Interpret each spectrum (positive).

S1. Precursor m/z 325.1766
strong (>30%): 164.0708 [C9H10NO2+] 182.0816 [C9H12NO3+]
medium (5-30%): 126.0916 [C7H12NO+] 136.0761 [C8H10NO+] 165.0742 183.0850
Result: Best ion formula, uncertain: C16H25N2O5+. Another ion of the same compound would help confirm this. Elutes at 2.9 min.

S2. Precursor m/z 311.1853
strong (>30%): 95.0857 [C7H11+] 99.0442 [C5H7O2+] 107.0494 [C7H7O+] 109.0650 [C7H9O+] 124.0760 146.0605 188.0711 311.1843 [precursor]
medium (5-30%): 71.0496 [C4H7O+] 81.0703 [C6H9+] 93.0703 [C7H9+] 95.0494 [C6H7O+] 97.0651 [C6H9O+] 99.0808 [C6H11O+] 107.0857 [C8H11+] 109.1017 [C8H13+] 119.0861 [C9H11+] 123.0807 [C8H11O+] 125.0603 [C7H9O2+] 125.0965 [C8H13O+] 127.0760 [C7H11O2+] 133.1018 [C10H13+] 135.0811 [C9H11O+] 149.0964 [C10H13O+] 153.0914 [C9H13O2+] 165.0915 [C10H13O2+] 166.0869 177.0552 181.0243 189.0746 189.1283 [C13H17O+] 275.1650 [C17H23O3+ (2 H2O lost)] 293.1373 293.1758 [C17H25O4+ (H2O lost)] 294.1137 294.1355
Result: Best ion formula, uncertain: C17H27O5+. The call may need more than this one scan. Elutes at 3.0 min.

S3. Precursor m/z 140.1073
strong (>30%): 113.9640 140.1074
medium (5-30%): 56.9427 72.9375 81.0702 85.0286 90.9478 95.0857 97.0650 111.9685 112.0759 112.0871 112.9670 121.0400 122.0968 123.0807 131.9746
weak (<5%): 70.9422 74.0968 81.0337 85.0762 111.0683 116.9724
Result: Best ion formula, uncertain: C8H14NO+. Much of the strong signal is not assigned to this ion. Elutes at 2.8 min.

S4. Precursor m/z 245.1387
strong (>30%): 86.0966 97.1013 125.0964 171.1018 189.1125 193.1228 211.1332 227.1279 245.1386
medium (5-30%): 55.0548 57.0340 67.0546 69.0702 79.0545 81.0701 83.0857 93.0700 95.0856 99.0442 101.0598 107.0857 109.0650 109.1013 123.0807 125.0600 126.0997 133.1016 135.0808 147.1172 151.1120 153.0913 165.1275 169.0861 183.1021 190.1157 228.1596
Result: Losses from the precursor: H2O to 227.1279, C6H10O5 to 83.0857. By mass alone: 171.1018 C9H15O3+, 151.1120 C10H15O+, 125.0964 C8H13O+, 125.0600 C7H9O2+, 123.0807 C8H11O+, 109.1013 C8H13+, 109.0650 C7H9O+, 107.0857 C8H11+, 101.0598 C5H9O2+, 99.0442 C5H7O2+, 97.1013 C7H13+, 95.0856 C7H11+, 93.0700 C7H9+, 86.0966 C5H12N+, 83.0857 C6H11+, 81.0701 C6H9+, 79.0545 C6H7+, 69.0702 C5H9+, 67.0546 C5H7+, 57.0340 C3H5O+, 55.0548 C4H7+. Often a marker: 86.0966 (leucine or isoleucine immonium); isomers are possible. No confident formula. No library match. Elutes at 2.9 min.

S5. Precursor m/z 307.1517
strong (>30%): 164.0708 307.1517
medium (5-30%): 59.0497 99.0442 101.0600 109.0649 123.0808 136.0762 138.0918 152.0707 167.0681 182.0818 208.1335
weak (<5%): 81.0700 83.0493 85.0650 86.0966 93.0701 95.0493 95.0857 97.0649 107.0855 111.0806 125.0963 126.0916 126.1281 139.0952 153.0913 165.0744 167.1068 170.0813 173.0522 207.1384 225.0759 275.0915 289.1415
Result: Best ion formula, uncertain: C15H24NaO5+. This scan alone may not settle the call. Much of the strong signal is not assigned to this ion. Elutes at 2.8 min.

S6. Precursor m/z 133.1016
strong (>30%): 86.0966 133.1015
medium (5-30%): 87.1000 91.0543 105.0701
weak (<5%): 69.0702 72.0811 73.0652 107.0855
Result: Losses from the precursor: C2H4 to 105.0701. By mass alone: 105.0701 C8H9+, 91.0543 C7H7+. No confident formula. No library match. Elutes at 2.9 min.

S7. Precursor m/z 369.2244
strong (>30%): 369.2250 [precursor]
medium (5-30%): 351.2143 [C18H32NaO5+ (H2O lost)]
weak (<5%): 69.0339 [C4H5O+] 81.0700 [C6H9+] 87.0443 [C4H7O2+] 89.0598 [C4H9O2+] 93.0700 [C7H9+] 95.0492 [C6H7O+] 95.0857 [C7H11+] 99.0442 [C5H7O2+] 99.0807 [C6H11O+] 105.0700 [C8H9+] 107.0856 [C8H11+] 109.0286 [C6H5O2+] 109.0648 [C7H9O+] 111.0442 [C6H7O2+] 119.0857 [C9H11+] 123.0806 [C8H11O+] 125.0601 [C7H9O2+] 125.0964 [C8H13O+] 126.0917 127.0756 [C7H11O2+] 133.0650 [C9H9O+] 133.0864 [C6H13O3+] 133.1016 [C10H13+] 135.0809 [C9H11O+] 137.0964 [C9H13O+] 143.1071 [C8H15O2+] 147.1169 [C11H15+] 151.0753 [C9H11O2+] 167.1067 [C10H15O2+] 191.1436 [C13H19O+] 209.1538 [C13H21O2+] 333.2058 351.1784 352.2177
Result: C18H34NaO6+; most likely C18H34O6 as [M+Na]+. No structure assigned. This scan alone may not settle the call. Elutes at 2.8 min.
Possible structures for C18H34O6 [M+Na]+ (probability): Sorbitan monolaurate, CCCCCCCCCCCC(=O)OCC(O)C1OCC(O)C1O: 31% | not listed: 69%

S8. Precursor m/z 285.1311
strong (>30%): 285.1311 [precursor]
medium (5-30%): 95.0857 [C7H11+] 123.0807 [C8H11O+] 141.0914 [C8H13O2+] 267.1707
weak (<5%): 55.0548 [C4H7+] 81.0702 [C6H9+] 83.0493 [C5H7O+] 85.0650 [C5H9O+] 93.0700 [C7H9+] 95.0493 [C6H7O+] 97.0649 [C6H9O+] 99.0442 [C5H7O2+] 101.0598 [C5H9O2+] 105.0701 [C8H9+] 107.0858 [C8H11+] 109.0650 [C7H9O+] 111.0806 [C7H11O+] 121.1015 [C9H13+] 125.0964 [C8H13O+] 127.0756 [C7H11O2+] 127.1120 [C8H15O+] 145.1015 [C11H13+] 163.1119 [C11H15O+] 167.1070 [C10H15O2+] 181.1227 [C11H17O2+] 191.1070 [C12H15O2+ (H7NaO4 lost)] 205.1227 209.1177 [C12H17O3+ (H5NaO3 lost)] 231.1383 233.1171 249.1487 249.1853 251.1282 267.1576 269.1388
Result: Best ion formula, uncertain: C12H22NaO6+. Another ion of the same compound would help confirm this. Elutes at 2.9 min.

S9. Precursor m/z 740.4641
strong (>30%): 89.0598 [C4H9O2+ (piece *CCOCCO)] 133.0863 [C6H13O3+ (piece *CCOCCOCCO)]
medium (5-30%): 87.0442 [C4H7O2+] 131.0706 [C6H11O3+] 177.1124 [C8H17O4+ (piece *CCOCCOCCOCCO)]
weak (<5%): 90.0631
Result: Likely HO-PEG16-OH, OCCOCCOCCOCCOCCOCCOCCOCCOCCOCCOCCOCCOCCOCCOCCOCCO (C32H66O17, [M+NH4]+). Likely class: Organooxygen compounds. Elutes at 2.9 min.
Possible structures for C32H66O17 [M+NH4]+ (probability): HO-PEG16-OH, OCCOCCOCCOCCOCCOCCOCCOCCOCCOCCOCCOCCOCCOCCOCCOCCO: 83% | not listed: 17%

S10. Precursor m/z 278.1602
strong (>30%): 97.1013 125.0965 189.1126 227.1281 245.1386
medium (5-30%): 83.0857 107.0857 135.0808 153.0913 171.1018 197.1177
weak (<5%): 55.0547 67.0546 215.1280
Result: C12H24NO6+; most likely C12H20O6 as [M+NH4]+. No structure assigned. Elutes at 2.9 min.

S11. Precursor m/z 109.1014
strong (>30%): 67.0546 [C5H7+ (C3H6 lost)] 81.0701 [C6H9+ (C2H4 lost)] 87.0042 109.1014 [precursor]
medium (5-30%): 55.0548 [C4H7+ (C4H6 lost)] 68.0580 68.9825 79.0544 [C6H7+ (C2H6 lost)] 82.0141 82.0653 86.9929 100.0245 105.0035
weak (<5%): 77.9991 96.0095
Result: C8H13+; most likely C8H14O as [M+H-H2O]+. No structure assigned. This scan alone may not settle the call. Elutes at 2.8 min.

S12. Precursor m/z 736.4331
strong (>30%): 87.0442 [C4H7O2+] 89.0598 [C4H9O2+] 133.0862 [C6H13O3+]
medium (5-30%): 69.0338 [C4H5O+] 83.0493 [C5H7O+] 99.0441 [C5H7O2+] 111.0443 [C6H7O2+] 125.0599 [C7H9O2+] 155.0704 [C8H11O3+] 173.0815 [C8H13O4+] 177.1127 [C8H17O4+]
weak (<5%): 81.0338 [C5H5O+] 90.0633 95.0494 [C6H7O+] 131.0709 [C6H11O3+] 134.0897 137.0603 [C8H9O2+] 199.0975 [C10H15O4+]
Result: C32H66NO17+; most likely C32H62O17 as [M+NH4]+. No structure assigned. Elutes at 2.9 min.
Possible structures for C32H62O17 [M+NH4]+ (probability): OCCOCCOCCOCCOCCOCCOCCOC1COC2C(OCCOCCOCCOCCOCCOCCO)COC12 (in silico): 12% | not listed: 88%

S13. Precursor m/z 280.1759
strong (>30%): 97.1014 [C7H13+] 125.0964 [C8H13O+] 189.1125 [C9H17O4+ (C3H9NO2 lost)] 227.1280 [C12H19O4+ (2 H2O + NH3 lost)] 245.1386 [C12H21O5+ (H2O + NH3 lost)] 263.1639
medium (5-30%): 55.0547 [C4H7+] 71.0495 [C4H7O+] 81.0701 [C6H9+] 83.0857 [C6H11+] 93.0699 [C7H9+] 95.0491 [C6H7O+] 95.0856 [C7H11+] 97.0649 [C6H9O+] 99.0442 [C5H7O2+] 101.0598 [C5H9O2+] 107.0857 [C8H11+] 109.0650 [C7H9O+] 113.0963 [C7H13O+] 123.0806 [C8H11O+] 124.0761 127.1121 [C8H15O+] 135.0808 [C9H11O+] 147.1173 [C11H15+] 151.1118 [C10H15O+] 155.1072 [C9H15O2+] 165.0914 [C10H13O2+] 171.1014 [C9H15O3+] 177.0915 [C11H13O2+] 221.1330 228.1316 236.1646 245.1535 246.1416 263.1269 264.1595
Result: Best ion formula, uncertain: C12H26NO6+. Elutes at 2.9 min.

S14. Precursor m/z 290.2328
strong (>30%): 109.1014 [C8H13+] 127.1120 [C8H15O+] 209.1540 [C13H21O2+ (C2H11NO2 lost)] 227.1644 [C13H23O3+ (C2H9NO lost)]
medium (5-30%): 71.0494 [C4H7O+] 110.1047 123.0807 [C8H11O+] 128.1153 133.1015 [C10H13+] 149.1327 [C11H17+] 151.1120 [C10H15O+] 167.1432 173.1328 [C13H17+] 191.1434 [C13H19O+ (C2H13NO3 lost)] 210.1573 228.1678
weak (<5%): 99.0442 [C5H7O2+] 121.1014 [C9H13+]
Result: C15H32NO4+; most likely C15H28O4 as [M+NH4]+. No structure assigned. Elutes at 2.8 min.

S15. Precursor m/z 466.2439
strong (>30%): 89.0599 [C4H9O2+] 249.1125 [C14H17O4+]
medium (5-30%): 73.0288 [C3H5O2+] 86.0966 121.0652 [C8H9O+] 133.0862 [C6H13O3+] 181.0500 [C9H9O4+] 199.1122 [C14H15O+] 217.1224 [C14H17O2+] 235.1332 [C14H19O3+] 250.1159 253.1439 [C14H21O4+]
weak (<5%): 87.0442 [C4H7O2+] 111.0444 [C6H7O2+] 139.0757 [C8H11O2+] 147.1171 [C11H15+] 189.1284 [C13H17O+] 193.1229 [C12H17O2+]
Result: Best ion formula, uncertain: C24H36NO8+. Elutes at 2.9 min.

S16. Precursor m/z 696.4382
strong (>30%): 89.0598 [C4H9O2+ (piece *CCOCCO)] 133.0863 [C6H13O3+ (piece *CCOCCOCCO)]
medium (5-30%): 87.0442 [C4H7O2+] 177.1123 [C8H17O4+ (piece *CCOCCOCCOCCO)]
Result: Likely HO-PEG15-OH, OCCOCCOCCOCCOCCOCCOCCOCCOCCOCCOCCOCCOCCOCCOCCO (C30H62O16, [M+NH4]+). Likely class: Organooxygen compounds. Elutes at 2.9 min.
Possible structures for C30H62O16 [M+NH4]+ (probability): HO-PEG15-OH, OCCOCCOCCOCCOCCOCCOCCOCCOCCOCCOCCOCCOCCOCCOCCO: 89% | not listed: 11%

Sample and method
Sample origin: Homo sapiens
Mass spectrometer: Q Exactive
Study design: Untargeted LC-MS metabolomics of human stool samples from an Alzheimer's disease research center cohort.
Run details: material: stool
Dataset: U19 Stanford ADRC Samples
